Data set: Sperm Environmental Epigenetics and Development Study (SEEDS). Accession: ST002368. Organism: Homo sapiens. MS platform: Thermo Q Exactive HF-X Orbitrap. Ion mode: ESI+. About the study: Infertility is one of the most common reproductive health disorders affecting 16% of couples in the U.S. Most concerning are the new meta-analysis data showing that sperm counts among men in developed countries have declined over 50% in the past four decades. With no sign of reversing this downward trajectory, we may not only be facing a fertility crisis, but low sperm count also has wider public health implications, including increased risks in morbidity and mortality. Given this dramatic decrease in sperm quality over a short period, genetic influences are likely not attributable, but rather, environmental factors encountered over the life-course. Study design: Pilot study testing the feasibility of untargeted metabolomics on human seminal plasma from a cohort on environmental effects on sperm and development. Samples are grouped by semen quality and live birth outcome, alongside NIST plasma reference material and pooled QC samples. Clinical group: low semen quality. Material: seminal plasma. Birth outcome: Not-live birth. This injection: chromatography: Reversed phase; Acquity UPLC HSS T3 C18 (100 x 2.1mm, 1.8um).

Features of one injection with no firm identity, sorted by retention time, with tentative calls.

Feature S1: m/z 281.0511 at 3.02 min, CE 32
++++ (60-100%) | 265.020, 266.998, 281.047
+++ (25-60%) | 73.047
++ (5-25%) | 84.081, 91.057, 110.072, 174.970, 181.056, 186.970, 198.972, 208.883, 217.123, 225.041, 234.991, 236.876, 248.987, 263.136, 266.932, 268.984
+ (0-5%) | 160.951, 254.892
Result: Reads as siloxane background ion.

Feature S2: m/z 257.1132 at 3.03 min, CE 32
++++ (60-100%) | 125.071 [C6H9N2O+]
+++ (25-60%) | 257.113 [C11H17N2O5+ precursor]
++ (5-25%) | 108.045 [C6H6NO+], 240.086 [C11H14NO5+]
+ (0-5%) | 82.065, 133.050
Result: [M+H]+ of C11H16N2O5; best candidate, uncertain: 1-(beta-Ribofuranosyl)-1,4-dihydronicotinamide, NC(=O)C1=CN(C2OC(CO)C(O)C2O)C=CC1.
Ranked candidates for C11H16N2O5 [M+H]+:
- 55% 1-(beta-Ribofuranosyl)-1,4-dihydronicotinamide, NC(=O)C1=CN(C2OC(CO)C(O)C2O)C=CC1
- 3% NC(=O)C1=CN(C2(O)COC(CO)C2O)C=CC1
- 42% something else

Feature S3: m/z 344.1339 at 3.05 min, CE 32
++++ (60-100%) | 308.112 [C15H18NO6+], 326.122
+++ (25-60%) | 84.045 [C4H6NO+], 123.044 [C7H7O2+], 136.077, 165.054 [C9H9O3+], 205.079, 214.084 [C10H14O5+•], 270.103, 279.104, 280.117 [C14H18NO5+]
++ (5-25%) | 70.065 [C4H8N+], 72.081 [C4H10N+], 84.081 [C5H10N+], 102.056 [C4H8NO2+], 107.049 [C7H7O+], 110.071, 112.088, 130.050 [C5H8NO3+], 147.045 [C9H7O2+], 182.083, 185.105, 193.076, 206.079, 208.098 [C11H14NO3+], 215.086, 223.091, 239.152 [C13H21NO3+•], 248.094, 253.049, 256.106, 260.094, 262.108 [C14H16NO4+], 277.109, 286.117, 335.120
Result: Composition C15H22NO8+; not identified further.

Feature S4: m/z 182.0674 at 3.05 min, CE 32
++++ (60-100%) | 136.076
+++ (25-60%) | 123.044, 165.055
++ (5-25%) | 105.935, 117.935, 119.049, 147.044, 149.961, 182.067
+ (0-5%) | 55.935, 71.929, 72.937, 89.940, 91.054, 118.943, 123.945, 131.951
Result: Composition C6H8N5O2+; not identified further. This scan alone may not settle the call. The spectrum may be mixed.

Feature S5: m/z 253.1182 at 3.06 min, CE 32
++++ (60-100%) | 120.081 [C8H10N+]
++ (5-25%) | 253.118 [C12H17N2O4+ precursor]
Result: [M+H]+ of C12H16N2O4; probably H-Phe-Ser-OH, NC(Cc1ccccc1)C(=O)NC(CO)C(=O)O or a near isomer.
Ranked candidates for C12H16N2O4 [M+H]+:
- 79% H-Phe-Ser-OH, NC(Cc1ccccc1)C(=O)NC(CO)C(=O)O
- 21% something else

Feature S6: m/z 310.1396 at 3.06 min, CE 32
++++ (60-100%) | 136.076 [C8H10NO+], 147.076 [C5H11N2O3+]
+++ (25-60%) | 130.050 [C5H8NO3+], 264.123, 292.117, 310.137 [C14H20N3O5+ precursor]
++ (5-25%) | 84.044 [C4H6NO+], 107.049 [C7H7O+], 119.049 [C8H7O+], 123.044 [C7H7O2+], 128.070 [C6H10NO2+], 145.074, 147.045 [C9H7O2+], 148.076 [C9H10NO+], 165.055 [C9H9O3+], 168.065 [C8H10NO3+], 276.087, 293.112
+ (0-5%) | 84.080, 85.028, 87.032, 91.054, 101.071, 122.060, 140.071, 181.097 [C9H13N2O2+], 182.081 [C9H12NO3+], 194.082, 247.110, 282.137
Result: [M+H]+ of C14H19N3O5; probably tyrosylglutamine, NC(=O)CCC(NC(=O)C(N)Cc1ccc(O)cc1)C(=O)O or a near isomer. Class: Carboxylic acids and derivatives.
Ranked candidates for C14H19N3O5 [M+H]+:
- 74% tyrosylglutamine, NC(=O)CCC(NC(=O)C(N)Cc1ccc(O)cc1)C(=O)O
- 26% something else

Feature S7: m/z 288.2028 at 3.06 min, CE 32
++++ (60-100%) | 288.203 [C12H26N5O3+ precursor]
+++ (25-60%) | 70.065 [C4H8N+], 136.076 [C8H10NO+], 175.119 [C6H15N4O2+]
++ (5-25%) | 60.056, 110.071 [C5H8N3+], 110.096 [C7H12N+], 112.087 [C5H10N3+], 165.055, 195.115, 229.154 [C11H21N2O3+], 231.136, 257.125, 271.177 [C12H23N4O3+]
+ (0-5%) | 84.044 [C4H6NO+], 84.080 [C5H10N+], 85.028 [C4H5O2+], 86.096 [C5H12N+], 91.054 [C7H7+], 115.086 [C5H11N2O+], 116.070 [C5H10NO2+], 119.050 [C8H7O+], 123.044 [C7H7O2+], 137.079, 139.123 [C8H15N2+], 140.082 [C6H10N3O+], 153.093, 157.109 [C6H13N4O+], 158.093 [C6H12N3O2+], 167.091, 167.119 [C9H15N2O+], 182.079, 225.171 [C11H21N4O+], 228.170 [C11H22N3O2+], 254.152, 270.064
Result: Tentatively CCC(C)C(NC(=O)C(N)CCCN=C(N)N)C(=O)O or a related isomer (C12H25N5O3, [M+H]+). Class: Carboxylic acids and derivatives.

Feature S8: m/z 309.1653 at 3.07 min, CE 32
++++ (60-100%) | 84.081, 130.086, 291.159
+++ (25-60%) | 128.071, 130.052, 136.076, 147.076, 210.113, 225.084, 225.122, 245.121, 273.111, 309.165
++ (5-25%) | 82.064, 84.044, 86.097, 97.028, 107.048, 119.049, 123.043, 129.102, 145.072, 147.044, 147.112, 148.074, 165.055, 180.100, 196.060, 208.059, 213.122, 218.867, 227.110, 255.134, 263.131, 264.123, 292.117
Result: C12H25N2O7+; most likely C12H24N2O7 as [M+H]+. No structure assigned. The spectrum may be mixed.

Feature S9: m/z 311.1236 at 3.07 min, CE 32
++++ (60-100%) | 136.076 [C8H10NO+], 293.117
+++ (25-60%) | 84.045 [C4H6NO+], 137.079, 147.077 [C5H11N2O3+], 148.079, 165.054 [C9H9O3+], 182.081 [C9H12NO3+], 247.108 [C13H15N2O3+], 265.127, 311.122 [C14H19N2O6+ precursor]
++ (5-25%) | 70.065 [C4H8N+], 102.055 [C4H8NO2+], 107.050 [C7H7O+], 110.072, 112.087, 119.050 [C8H7O+], 123.044 [C7H7O2+], 128.071 [C6H10NO2+], 130.050 [C5H8NO3+], 131.053, 145.073, 146.078, 147.046, 148.048, 153.067 [C7H9N2O2+], 166.059, 224.139, 252.133, 277.092, 294.118
+ (0-5%) | 108.053, 120.053, 149.079, 202.087 [C12H12NO2+], 275.105
Result: [M+H]+ of C14H18N2O6; probably alpha-Glutamyl-Tyrosine, NC(CCC(=O)O)C(=O)NC(Cc1ccc(O)cc1)C(=O)O or a near isomer. The spectrum may be mixed.
Ranked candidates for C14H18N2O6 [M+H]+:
- 13% alpha-Glutamyl-Tyrosine, NC(CCC(=O)O)C(=O)NC(Cc1ccc(O)cc1)C(=O)O
- 87% something else

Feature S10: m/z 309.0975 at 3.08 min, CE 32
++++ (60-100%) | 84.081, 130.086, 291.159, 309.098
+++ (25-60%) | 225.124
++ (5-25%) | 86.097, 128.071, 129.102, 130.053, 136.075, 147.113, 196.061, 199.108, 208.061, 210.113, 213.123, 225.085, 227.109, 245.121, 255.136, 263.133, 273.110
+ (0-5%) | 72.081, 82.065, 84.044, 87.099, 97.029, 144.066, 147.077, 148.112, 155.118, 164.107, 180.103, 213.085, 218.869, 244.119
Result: By mass alone: 147.113 C6H15N2O2+, 147.077 C5H11N2O3+, 130.086 C6H12NO2+, 129.102 C6H13N2O+, 128.071 C6H10NO2+, 97.029 C5H5O2+, 86.097 C5H12N+, 84.081 C5H10N+, 84.044 C4H6NO+, 82.065 C5H8N+. No formula scored well. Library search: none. The spectrum may be mixed.

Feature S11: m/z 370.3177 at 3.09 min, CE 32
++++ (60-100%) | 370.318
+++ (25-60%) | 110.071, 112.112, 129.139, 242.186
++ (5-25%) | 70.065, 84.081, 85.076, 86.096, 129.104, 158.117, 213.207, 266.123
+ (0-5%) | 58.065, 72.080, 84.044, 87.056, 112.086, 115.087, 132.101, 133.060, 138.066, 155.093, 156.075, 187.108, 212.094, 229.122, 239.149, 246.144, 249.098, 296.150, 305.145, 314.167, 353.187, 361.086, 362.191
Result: Tentative formulas, best first: C19H40N5O2+ (81% of fragment height). If right, neutral C19H39N5O2, [M+H]+. If C19H40N5O2+: main product ions: 242.186 C12H24N3O2+, 213.207 C11H25N4+, 158.117 C8H16NO2+, 155.093 C6H11N4O+, 129.139 C7H17N2+, 112.112 C7H14N+, 112.086 C5H10N3+, 110.071 C5H8N3+, 87.056 C3H7N2O+, 86.096 C5H12N+, 85.076 C4H9N2+, 84.081 C5H10N+, 84.044 C4H6NO+, 72.080 C4H10N+, 70.065 C4H8N+. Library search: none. The spectrum may be mixed.

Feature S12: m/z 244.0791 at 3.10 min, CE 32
++++ (60-100%) | 244.078 [C8H15NNaO6+ precursor]
++ (5-25%) | 226.068 [C8H13NNaO5+]
+ (0-5%) | 61.016, 61.022, 98.096 [C6H12N+], 110.071, 124.037 [C4H7NNaO2+], 128.106, 143.031 [C4H8NaO4+], 198.111, 221.068, 226.109
Result: [M+Na]+ of C8H15NO6; best candidate, uncertain: N-Acetyl-D-Mannosamine, CC(=O)NC(C=O)C(O)C(O)C(O)CO.
Ranked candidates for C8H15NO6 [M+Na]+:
- 68% N-Acetyl-D-Mannosamine, CC(=O)NC(C=O)C(O)C(O)C(O)CO
- 7% N-acetylglucosamine, CC(=O)NC1C(O)OC(CO)C(O)C1O
- 25% something else

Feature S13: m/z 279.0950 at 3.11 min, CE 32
++++ (60-100%) | 279.095 [C11H16N2NaO5+ precursor]
++ (5-25%) | 84.081 [C5H10N+], 149.023 [C8H5O3+]
+ (0-5%) | 70.900, 84.044 [C4H6NO+], 110.072, 112.112 [C7H14N+], 128.070 [C6H10NO2+], 130.087 [C6H12NO2+], 147.053 [C6H8N2NaO+], 155.028, 180.101, 261.149
Result: Composition C11H16N2NaO5+; not identified further. This scan alone may not settle the call.
Ranked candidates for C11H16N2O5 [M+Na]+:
- 33% 1-(beta-Ribofuranosyl)-1,4-dihydronicotinamide, NC(=O)C1=CN(C2OC(CO)C(O)C2O)C=CC1
- 9% O=C(NC1OC(CO)C(O)C1O)C1C=CC=NC1
- 6% C=C1NC(=O)C(C)=CN1C1OC(CO)C(O)C1O
- 52% something else

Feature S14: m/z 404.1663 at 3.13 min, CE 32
++++ (60-100%) | 213.087 [C9H13N2O4+], 229.119 [C10H17N2O4+], 257.113 [C11H17N2O5+]
+++ (25-60%) | 84.045 [C4H6NO+], 102.055 [C4H8NO2+], 128.071 [C6H10NO2+], 185.092 [C8H13N2O3+], 259.093 [C10H15N2O6+], 404.166 [C16H26N3O9+ precursor]
++ (5-25%) | 56.050 [C3H6N+], 72.081 [C4H10N+], 74.060 [C3H8NO+], 82.065 [C5H8N+], 84.081 [C5H10N+], 88.040 [C3H6NO2+], 100.076 [C5H10NO+], 101.071 [C4H9N2O+], 110.059 [C6H8NO+], 110.074, 127.086 [C6H11N2O+], 130.051 [C5H8NO3+], 142.087 [C7H12NO2+], 145.097 [C6H13N2O2+], 148.060 [C5H10NO4+], 167.082 [C8H11N2O2+], 211.109 [C10H15N2O3+], 241.081 [C10H13N2O5+], 277.103 [C10H17N2O7+], 303.120 [C12H19N2O7+], 342.128, 360.140 [C14H22N3O8+]
+ (0-5%) | 86.096 [C5H12N+], 156.066 [C7H10NO3+], 174.077 [C7H12NO4+], 175.119, 285.108 [C12H17N2O6+]
Result: C16H26N3O9+; most likely C16H25N3O9 as [M+H]+. No structure assigned. The spectrum may be mixed.

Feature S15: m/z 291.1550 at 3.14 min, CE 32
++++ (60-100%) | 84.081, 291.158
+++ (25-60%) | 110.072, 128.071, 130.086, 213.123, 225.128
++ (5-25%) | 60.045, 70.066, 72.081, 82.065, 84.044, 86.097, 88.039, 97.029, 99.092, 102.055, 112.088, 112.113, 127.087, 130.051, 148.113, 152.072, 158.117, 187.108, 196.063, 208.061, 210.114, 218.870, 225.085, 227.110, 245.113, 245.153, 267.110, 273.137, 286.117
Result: By mass alone: 148.113 C10H14N+, 130.086 C6H12NO2+, 128.071 C6H10NO2+, 127.087 C6H11N2O+, 112.113 C7H14N+, 102.055 C4H8NO2+, 99.092 C5H11N2+, 97.029 C5H5O2+, 88.039 C3H6NO2+, 86.097 C5H12N+, 84.081 C5H10N+, 84.044 C4H6NO+, 82.065 C5H8N+, 72.081 C4H10N+, 70.066 C4H8N+. No formula scored well. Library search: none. The spectrum may be mixed.
